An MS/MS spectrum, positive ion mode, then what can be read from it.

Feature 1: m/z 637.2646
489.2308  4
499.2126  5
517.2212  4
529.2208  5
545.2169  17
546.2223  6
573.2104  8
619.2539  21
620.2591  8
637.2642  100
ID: Best ion formula, uncertain: C36H37N4O7+. It comes off at 8.9 min.
Peak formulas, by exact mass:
637.2642 C36H37N4O7+ precursor
619.2539 C36H35N4O6+ loss of H2O
573.2104 C34H29N4O5+ loss of C2H8O2
545.2169 C33H29N4O4+ loss of C3H8O3

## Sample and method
Sample origin: Citrus sinensis
MS platform: maXis 4G
Preparation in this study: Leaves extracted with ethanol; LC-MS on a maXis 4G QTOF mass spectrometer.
Sample metadata: extract: ethanol; material: leaf; method: maXis 4G LC-MS
Study: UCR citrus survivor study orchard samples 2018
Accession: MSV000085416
